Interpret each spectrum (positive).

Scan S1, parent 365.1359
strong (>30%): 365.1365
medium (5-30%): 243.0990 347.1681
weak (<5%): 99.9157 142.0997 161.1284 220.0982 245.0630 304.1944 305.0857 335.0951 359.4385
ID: Tentative composition C20H22NaO5+. A better scan would help confirm this. RT = 9.6 min

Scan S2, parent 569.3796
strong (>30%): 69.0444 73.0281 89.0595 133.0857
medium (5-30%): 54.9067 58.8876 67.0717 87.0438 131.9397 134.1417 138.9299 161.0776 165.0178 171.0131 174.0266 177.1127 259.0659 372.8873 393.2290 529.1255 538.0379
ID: Formula: undetermined. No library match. RT = 10.9 min

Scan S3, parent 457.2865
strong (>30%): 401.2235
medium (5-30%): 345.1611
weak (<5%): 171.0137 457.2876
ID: Mass differences fit C4H8 to 401.2235. Tentative composition C28H42O3P+. A better scan would help confirm this. (p = 0.69). RT = 11.0 min.
Candidates for C28H41O3P [M+H]+, with the chance of each: CC(C)(C)c1cc(C(C)(C)C)c2op(O)oc3c(C(C)(C)C)cc(C(C)(C)C)cc3c2c1 17%; something else 83%

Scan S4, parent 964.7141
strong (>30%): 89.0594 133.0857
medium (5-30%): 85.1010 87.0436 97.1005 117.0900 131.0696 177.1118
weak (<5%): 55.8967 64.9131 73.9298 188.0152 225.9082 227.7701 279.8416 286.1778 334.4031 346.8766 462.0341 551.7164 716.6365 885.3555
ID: [M+NH4]+ of C48H98O17; a weak lead is CCCCCCCCCCCCCCCCOCCOCCOCCOCCOCCOCCOCCOCCOCCOCCOCCOCCOCCOCCOCCOCCO or something close to it. (p = 0.60). RT = 11.0 min.
Candidates for C48H98O17 [M+NH4]+, with the chance of each: CCCCCCCCCCCCCCCCOCCOCCOCCOCCOCCOCCOCCOCCOCCOCCOCCOCCOCCOCCOCCOCCO 60%; something else 40%

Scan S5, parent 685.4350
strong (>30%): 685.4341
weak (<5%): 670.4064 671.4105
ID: The ion is C42H63NaO4P+. This ion alone may not settle the call. RT = 11.2 min

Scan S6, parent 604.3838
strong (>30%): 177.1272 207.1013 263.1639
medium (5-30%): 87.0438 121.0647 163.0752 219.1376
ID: Peaks explained: 263.1639 C16H23O3+, 177.1272 C12H17O+. [M+NH4]+ of C34H50O8, probably Cc1cc(CCC(=O)OCCOCCOCCOC(=O)CCc2cc(C)c(O)c(C(C)(C)C)c2)cc(C(C)(C)C)c1O. (p = 0.85). RT = 11.3 min.
Candidates for C34H50O8 [M+NH4]+, with the chance of each: Cc1cc(CCC(=O)OCCOCCOCCOC(=O)CCc2cc(C)c(O)c(C(C)(C)C)c2)cc(C(C)(C)C)c1O 85%; something else 15%

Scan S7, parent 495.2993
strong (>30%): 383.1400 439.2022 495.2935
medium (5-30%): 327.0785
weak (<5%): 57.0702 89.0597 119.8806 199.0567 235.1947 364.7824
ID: Tentative composition C29H45NaO3P+. This ion alone may not settle the call. Much of the strong signal is not assigned to this ion. RT = 11.3 min

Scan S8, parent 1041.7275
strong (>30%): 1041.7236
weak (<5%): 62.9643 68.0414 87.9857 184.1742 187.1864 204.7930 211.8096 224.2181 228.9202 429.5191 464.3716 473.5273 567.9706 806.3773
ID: Tentative composition C52H106NaO18+. This ion alone may not settle the call. RT = 11.5 min

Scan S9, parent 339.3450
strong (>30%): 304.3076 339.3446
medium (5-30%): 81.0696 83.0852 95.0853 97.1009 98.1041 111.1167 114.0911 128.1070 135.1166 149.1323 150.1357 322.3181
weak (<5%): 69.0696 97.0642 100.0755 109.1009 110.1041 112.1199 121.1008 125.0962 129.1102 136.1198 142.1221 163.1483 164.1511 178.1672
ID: Mass differences fit NH3 to 322.3181, H2O + NH3 to 304.3076. The ion is C22H44NO+. The selected precursor is its M+1 isotope peak. (p = 0.96). RT = 11.5 min

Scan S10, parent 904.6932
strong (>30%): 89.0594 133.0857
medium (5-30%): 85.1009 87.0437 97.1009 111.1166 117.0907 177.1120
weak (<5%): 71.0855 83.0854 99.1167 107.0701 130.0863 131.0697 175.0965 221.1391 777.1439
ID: Ion C46H98NO15+, likely [M+NH4]+ of C46H94O15; structure open. (p = 0.87). RT = 11.6 min.
Candidates for C46H94O15 [M+NH4]+, with the chance of each: CCCCCCCCCCCCCCCCCCOCCOCCOCCOCCOCCOCCOCCOCCOCCOCCOCCOCCOCCOCCO 48%; something else 52%

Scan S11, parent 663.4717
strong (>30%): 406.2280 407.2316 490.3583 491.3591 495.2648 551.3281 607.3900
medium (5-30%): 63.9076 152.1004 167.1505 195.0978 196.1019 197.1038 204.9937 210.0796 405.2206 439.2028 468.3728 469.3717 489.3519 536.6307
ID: The ion is C37H66NaO8+. The selected precursor is its M+2 isotope peak. RT = 11.7 min

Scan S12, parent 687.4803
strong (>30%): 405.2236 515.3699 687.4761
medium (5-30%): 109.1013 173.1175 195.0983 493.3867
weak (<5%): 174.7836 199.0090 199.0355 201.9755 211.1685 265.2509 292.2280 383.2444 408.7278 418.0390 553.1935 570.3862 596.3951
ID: Tentative composition C39H68NaO8+. RT = 11.8 min

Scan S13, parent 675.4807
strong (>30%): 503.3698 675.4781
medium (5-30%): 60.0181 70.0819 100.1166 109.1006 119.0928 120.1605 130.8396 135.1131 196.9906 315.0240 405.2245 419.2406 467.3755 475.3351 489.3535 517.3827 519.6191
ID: Tentative composition C38H68NaO8+. (p = 0.69). RT = 11.9 min.
Candidates for C38H68O8 [M+Na]+, with the chance of each: CCCCCCCCCCCCCCCC(=O)OCC(OC(=O)CCCCCCCCCCCCCCC)C1OC(=O)C(O)=C1O 13%; CCCCCCCCCCCCCCCC(=O)OCC(O)C1OC(=O)C(OC(=O)CCCCCCCCCCCCCCC)=C1O 9%; CCCCCCCCCCCCCCCC(=O)OC1=C(O)C(=O)OC1C(CO)OC(=O)CCCCCCCCCCCCCCC 4%; something else 74%

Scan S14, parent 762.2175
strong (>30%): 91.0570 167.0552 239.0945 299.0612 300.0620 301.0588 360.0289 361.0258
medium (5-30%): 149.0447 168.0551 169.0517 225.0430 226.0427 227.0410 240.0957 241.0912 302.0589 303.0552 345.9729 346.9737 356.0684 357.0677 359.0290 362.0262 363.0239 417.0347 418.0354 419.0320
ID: Formula: undetermined. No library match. RT = 12.0 min

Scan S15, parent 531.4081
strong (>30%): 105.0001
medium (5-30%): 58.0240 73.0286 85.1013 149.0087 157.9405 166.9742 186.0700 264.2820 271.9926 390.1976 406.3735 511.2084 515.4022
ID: Tentative composition C30H59O5S+. (p = 0.55). RT = 12.3 min.
Candidates for C30H58O5S [M+H]+, with the chance of each: Didodecyl 3,3'-sulphinylbispropionate, CCCCCCCCCCCCOC(=O)CC[S+]([O-])CCC(=O)OCCCCCCCCCCCC 39%; something else 61%

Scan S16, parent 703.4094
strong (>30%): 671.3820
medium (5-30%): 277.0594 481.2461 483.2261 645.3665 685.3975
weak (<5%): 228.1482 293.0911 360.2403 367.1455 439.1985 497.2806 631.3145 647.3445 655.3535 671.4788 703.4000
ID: Mass differences fit H2O to 685.3975, CH4O to 671.3820. Formula: undetermined. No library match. RT = 12.5 min

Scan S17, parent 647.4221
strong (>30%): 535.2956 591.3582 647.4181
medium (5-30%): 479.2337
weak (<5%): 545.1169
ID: Mass differences fit C4H8 to 591.3582. Candidate ion formulas, none certain: C30H63O14+ (63% of fragment height). The first would be C30H62O14 as [M+H]+. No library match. RT = 12.5 min

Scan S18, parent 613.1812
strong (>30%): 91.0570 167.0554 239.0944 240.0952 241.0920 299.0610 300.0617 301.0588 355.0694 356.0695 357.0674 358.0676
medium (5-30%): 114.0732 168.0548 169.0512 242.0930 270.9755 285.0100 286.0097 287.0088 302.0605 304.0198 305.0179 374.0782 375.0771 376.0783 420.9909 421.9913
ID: Formula: undetermined. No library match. RT = 13.8 min

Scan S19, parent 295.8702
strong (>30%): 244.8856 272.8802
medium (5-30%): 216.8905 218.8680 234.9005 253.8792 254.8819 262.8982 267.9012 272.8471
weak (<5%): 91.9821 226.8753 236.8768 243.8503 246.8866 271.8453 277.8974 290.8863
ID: Likely inorganic or metal-containing ion. (p = 0.80). RT = 14.1 min

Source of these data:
Mass spectrometer: LTQ Orbitrap Elite
Run type: blank
Project: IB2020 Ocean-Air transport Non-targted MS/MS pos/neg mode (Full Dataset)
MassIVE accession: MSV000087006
